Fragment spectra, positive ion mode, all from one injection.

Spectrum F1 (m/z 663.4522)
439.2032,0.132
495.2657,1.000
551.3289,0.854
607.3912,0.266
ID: Likely Tris(2,4-di-tert-butylphenyl)phosphate, CC(C)(C)c1ccc(OP(=O)(Oc2ccc(C(C)(C)C)cc2C(C)(C)C)Oc2ccc(C(C)(C)C)cc2C(C)(C)C)c(C(C)(C)C)c1 or a close isomer (C42H63O4P, [M+H]+). Estimated probability 0.75. Elutes at 58.7 min.
Peak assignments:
- 439.2032: C26H32O4P+
- 495.2657: C30H40O4P+
- 551.3289: C34H48O4P+
- 607.3912: C38H56O4P+ (loss of C4H8)
Structure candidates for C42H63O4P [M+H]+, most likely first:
- Tris(2,4-di-tert-butylphenyl)phosphate, CC(C)(C)c1ccc(OP(=O)(Oc2ccc(C(C)(C)C)cc2C(C)(C)C)Oc2ccc(C(C)(C)C)cc2C(C)(C)C)c(C(C)(C)C)c1 (0.40)
- tris(3,5-ditert-butylphenyl) phosphate, CC(C)(C)c1cc(OP(=O)(Oc2cc(C(C)(C)C)cc(C(C)(C)C)c2)Oc2cc(C(C)(C)C)cc(C(C)(C)C)c2)cc(C(C)(C)C)c1 (0.04)
- none of these (0.56)

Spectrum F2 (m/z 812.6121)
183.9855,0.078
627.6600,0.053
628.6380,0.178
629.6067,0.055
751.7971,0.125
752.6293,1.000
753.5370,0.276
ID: Likely formula C46H86NO8P ([M+H]+, ion C46H87NO8P+). A better scan would help confirm this. Estimated probability 0.88. Elutes at 59.5 min.
Peak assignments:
- 628.6380: C43H82NO+
- 629.6067: C39H81O5+

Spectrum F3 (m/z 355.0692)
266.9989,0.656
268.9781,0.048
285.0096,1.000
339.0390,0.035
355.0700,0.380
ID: Likely siloxane background ion. Estimated probability 0.95. Elutes at 58.7 min.

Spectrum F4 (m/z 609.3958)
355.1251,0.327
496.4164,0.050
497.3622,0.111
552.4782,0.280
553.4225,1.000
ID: Ion formula probably C38H56O4P+. The selected precursor is its M+2 isotope peak. Elutes at 58.9 min.

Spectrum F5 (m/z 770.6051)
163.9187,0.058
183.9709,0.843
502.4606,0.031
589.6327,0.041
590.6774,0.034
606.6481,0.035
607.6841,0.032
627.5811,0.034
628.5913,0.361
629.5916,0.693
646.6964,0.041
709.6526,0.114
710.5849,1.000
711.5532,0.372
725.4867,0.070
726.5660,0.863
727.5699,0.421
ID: Ion formula probably C44H85NO7P+. Elutes at 59.1 min.

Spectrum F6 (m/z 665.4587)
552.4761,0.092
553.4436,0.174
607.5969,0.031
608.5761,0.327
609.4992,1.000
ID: Ion formula probably C42H64O4P+. The selected precursor is its M+2 isotope peak. Elutes at 58.7 min.

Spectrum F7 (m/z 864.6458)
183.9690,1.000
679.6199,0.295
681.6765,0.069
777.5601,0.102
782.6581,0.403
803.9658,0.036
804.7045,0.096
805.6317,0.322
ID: Ion formula probably C50H91NO8P+. Elutes at 59.9 min.

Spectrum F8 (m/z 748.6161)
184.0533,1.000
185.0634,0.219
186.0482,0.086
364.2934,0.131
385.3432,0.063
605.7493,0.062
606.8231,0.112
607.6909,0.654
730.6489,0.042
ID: Ion formula probably C42H87NO7P+. A better scan would help confirm this. Some main peaks are unassigned, so the spectrum may be mixed. Elutes at 60.0 min.

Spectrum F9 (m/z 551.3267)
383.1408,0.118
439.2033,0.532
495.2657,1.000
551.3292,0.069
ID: Likely formula C34H47O4P ([M+H]+, ion C34H48O4P+). Estimated probability 0.75. Elutes at 58.8 min.
Peak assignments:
- 383.1408: C22H24O4P+
- 439.2033: C26H32O4P+
- 495.2657: C30H40O4P+ (loss of C4H8)
- 551.3292: C34H48O4P+ (precursor)
Structure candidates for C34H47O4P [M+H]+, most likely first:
- bis(2,4-ditert-butylphenyl) phenyl phosphate, CC(C)(C)c1ccc(OP(=O)(Oc2ccccc2)Oc2ccc(C(C)(C)C)cc2C(C)(C)C)c(C(C)(C)C)c1 (0.28)
- CC(C)(C)c1ccc(OP(=O)(Oc2ccc(C(C)(C)C)cc2)Oc2ccc(C(C)(C)C)cc2C(C)(C)C)cc1 (in silico) (0.03)
- none of these (0.69)

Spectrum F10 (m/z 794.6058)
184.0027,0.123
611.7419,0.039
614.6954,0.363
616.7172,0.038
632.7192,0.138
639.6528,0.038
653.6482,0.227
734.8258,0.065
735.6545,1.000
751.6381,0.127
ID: Ion formula probably C46H85NO7P+. A better scan would help confirm this. Some main peaks are unassigned, so the spectrum may be mixed. Elutes at 59.6 min.

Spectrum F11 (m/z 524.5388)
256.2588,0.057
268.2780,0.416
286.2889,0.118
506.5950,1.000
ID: Composition C34H70NO2+; not identified further. A better scan would help confirm this. Some main peaks are unassigned, so the spectrum may be mixed. Elutes at 58.7 min.

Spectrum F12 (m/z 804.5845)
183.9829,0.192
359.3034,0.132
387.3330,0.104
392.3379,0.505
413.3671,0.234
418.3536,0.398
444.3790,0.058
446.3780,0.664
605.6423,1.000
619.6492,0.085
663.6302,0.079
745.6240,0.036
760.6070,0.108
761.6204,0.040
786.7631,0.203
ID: Ion formula probably C47H83NO7P+. A better scan would help confirm this. Elutes at 59.5 min.

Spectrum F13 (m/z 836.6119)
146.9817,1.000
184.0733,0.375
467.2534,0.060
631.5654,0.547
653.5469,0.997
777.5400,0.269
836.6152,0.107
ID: Likely formula C46H88NO8P ([M+Na]+, ion C46H88NNaO8P+). Class: Glycerophospholipids. A better scan would help confirm this. Estimated probability 0.82. Elutes at 59.2 min.
Peak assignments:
- 146.9817: C2H5NaO4P+
- 467.2534: C23H41NaO6P+
- 777.5400: C43H79NaO8P+ (loss of C3H9N)
- 836.6152: C46H88NNaO8P+ (precursor)

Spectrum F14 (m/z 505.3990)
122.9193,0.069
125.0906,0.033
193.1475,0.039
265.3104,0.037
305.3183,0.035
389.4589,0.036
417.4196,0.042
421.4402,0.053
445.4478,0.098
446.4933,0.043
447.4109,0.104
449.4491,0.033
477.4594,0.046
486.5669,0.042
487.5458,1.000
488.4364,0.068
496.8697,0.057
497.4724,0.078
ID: Ion formula probably C30H53N2O4+. A better scan would help confirm this. Some main peaks are unassigned, so the spectrum may be mixed. Elutes at 60.0 min.

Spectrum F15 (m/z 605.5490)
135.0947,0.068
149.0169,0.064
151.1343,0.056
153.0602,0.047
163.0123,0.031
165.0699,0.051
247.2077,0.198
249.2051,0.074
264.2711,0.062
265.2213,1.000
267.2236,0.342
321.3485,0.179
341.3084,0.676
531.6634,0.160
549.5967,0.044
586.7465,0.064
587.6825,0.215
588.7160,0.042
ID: Ion formula probably C39H73O4+. Elutes at 59.7 min.

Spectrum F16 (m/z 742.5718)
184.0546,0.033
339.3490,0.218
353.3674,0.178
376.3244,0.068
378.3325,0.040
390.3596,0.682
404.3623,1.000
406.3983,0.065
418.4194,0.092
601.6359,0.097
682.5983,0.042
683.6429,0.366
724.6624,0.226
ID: Composition C42H81NO7P+; not identified further. A better scan would help confirm this. Elutes at 59.3 min.

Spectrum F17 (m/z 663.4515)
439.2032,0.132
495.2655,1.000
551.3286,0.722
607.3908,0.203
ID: Likely Tris(2,4-di-tert-butylphenyl)phosphate, CC(C)(C)c1ccc(OP(=O)(Oc2ccc(C(C)(C)C)cc2C(C)(C)C)Oc2ccc(C(C)(C)C)cc2C(C)(C)C)c(C(C)(C)C)c1 or a close isomer (C42H63O4P, [M+H]+). Class: Organic phosphoric acids and derivatives. Estimated probability 0.75. Elutes at 59.7 min.
Peak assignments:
- 439.2032: C26H32O4P+
- 495.2655: C30H40O4P+
- 551.3286: C34H48O4P+
- 607.3908: C38H56O4P+ (loss of C4H8)
Structure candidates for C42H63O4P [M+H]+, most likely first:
- Tris(2,4-di-tert-butylphenyl)phosphate, CC(C)(C)c1ccc(OP(=O)(Oc2ccc(C(C)(C)C)cc2C(C)(C)C)Oc2ccc(C(C)(C)C)cc2C(C)(C)C)c(C(C)(C)C)c1 (0.40)
- tris(3,5-ditert-butylphenyl) phosphate, CC(C)(C)c1cc(OP(=O)(Oc2cc(C(C)(C)C)cc(C(C)(C)C)c2)Oc2cc(C(C)(C)C)cc(C(C)(C)C)c2)cc(C(C)(C)C)c1 (0.04)
- none of these (0.56)

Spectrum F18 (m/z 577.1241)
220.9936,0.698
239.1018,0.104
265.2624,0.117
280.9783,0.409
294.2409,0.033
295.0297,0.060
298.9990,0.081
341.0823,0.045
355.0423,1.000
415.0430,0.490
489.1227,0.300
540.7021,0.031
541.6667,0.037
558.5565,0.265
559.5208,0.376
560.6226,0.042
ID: Likely siloxane background ion. A better scan would help confirm this. Estimated probability 0.93. Elutes at 58.7 min.

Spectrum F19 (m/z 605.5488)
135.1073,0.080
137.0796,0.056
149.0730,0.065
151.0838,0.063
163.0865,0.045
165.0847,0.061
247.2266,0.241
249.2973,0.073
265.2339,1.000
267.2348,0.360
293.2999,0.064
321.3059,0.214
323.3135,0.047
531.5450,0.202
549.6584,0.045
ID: Ion formula probably C39H73O4+. A better scan would help confirm this. Some main peaks are unassigned, so the spectrum may be mixed. Elutes at 58.6 min.

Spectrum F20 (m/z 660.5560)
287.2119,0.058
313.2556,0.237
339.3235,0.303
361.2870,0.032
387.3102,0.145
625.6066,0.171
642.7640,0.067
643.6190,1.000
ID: Composition C41H74NO5+; not identified further. A better scan would help confirm this. Some main peaks are unassigned, so the spectrum may be mixed. Elutes at 59.3 min.

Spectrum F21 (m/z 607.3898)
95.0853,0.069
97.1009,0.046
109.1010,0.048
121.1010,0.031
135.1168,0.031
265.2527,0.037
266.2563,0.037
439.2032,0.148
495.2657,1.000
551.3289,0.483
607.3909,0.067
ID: Likely formula C38H55O4P ([M+H]+, ion C38H56O4P+). Estimated probability 0.81. Elutes at 58.7 min.
Peak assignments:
- 95.0853: C7H11+
- 97.1009: C7H13+
- 109.1010: C8H13+
- 439.2032: C26H32O4P+
- 495.2657: C30H40O4P+
- 551.3289: C34H48O4P+ (loss of C4H8)
- 607.3909: C38H56O4P+ (precursor)
Structure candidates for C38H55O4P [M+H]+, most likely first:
- CC(C)(C)c1ccc(OP(=O)(Oc2ccc(C(C)(C)C)cc2C(C)(C)C)Oc2ccc(C(C)(C)C)cc2C(C)(C)C)cc1 (in silico) (0.15)
- (2-tert-butylphenyl) bis(2,4-ditert-butylphenyl) phosphate, CC(C)(C)c1ccc(OP(=O)(Oc2ccccc2C(C)(C)C)Oc2ccc(C(C)(C)C)cc2C(C)(C)C)c(C(C)(C)C)c1 (0.06)
- none of these (0.79)

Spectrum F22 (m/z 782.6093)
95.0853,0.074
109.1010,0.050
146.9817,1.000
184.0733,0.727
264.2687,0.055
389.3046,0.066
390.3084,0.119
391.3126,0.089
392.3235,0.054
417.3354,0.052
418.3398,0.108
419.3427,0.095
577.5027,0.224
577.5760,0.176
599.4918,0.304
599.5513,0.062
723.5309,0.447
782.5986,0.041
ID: By mass alone: 109.1010 C8H13+, 95.0853 C7H11+. Elutes at 59.9 min.

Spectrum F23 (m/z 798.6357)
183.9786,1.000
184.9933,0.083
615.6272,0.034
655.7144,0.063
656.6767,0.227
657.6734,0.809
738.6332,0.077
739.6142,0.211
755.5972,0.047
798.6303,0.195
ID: Ion formula probably C46H89NO7P+. A better scan would help confirm this. Elutes at 59.5 min.

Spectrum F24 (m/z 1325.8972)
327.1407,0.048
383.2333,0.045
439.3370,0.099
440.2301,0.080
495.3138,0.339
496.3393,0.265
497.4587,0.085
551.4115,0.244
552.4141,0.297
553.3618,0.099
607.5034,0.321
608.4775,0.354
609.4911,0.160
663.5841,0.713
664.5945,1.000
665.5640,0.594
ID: Ion formula probably C84H127O8P2+. Another ion of the same compound would help confirm this. Some main peaks are unassigned, so the spectrum may be mixed. Elutes at 58.9 min.

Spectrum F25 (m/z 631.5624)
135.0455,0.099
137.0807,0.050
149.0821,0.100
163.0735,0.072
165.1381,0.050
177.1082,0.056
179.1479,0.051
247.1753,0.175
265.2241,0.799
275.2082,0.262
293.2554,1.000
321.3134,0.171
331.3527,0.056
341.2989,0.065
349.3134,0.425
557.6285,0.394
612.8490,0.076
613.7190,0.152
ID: Ion formula probably C41H75O4+. A better scan would help confirm this. Some main peaks are unassigned, so the spectrum may be mixed. Elutes at 59.1 min.

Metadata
Species: Homo sapiens
MS platform: LTQ Orbitrap Velos
Run details: material: Calu-3 2B4 cells; method: lipidomics, positive mode; time: 0 hours; treatment: mock infection
Title: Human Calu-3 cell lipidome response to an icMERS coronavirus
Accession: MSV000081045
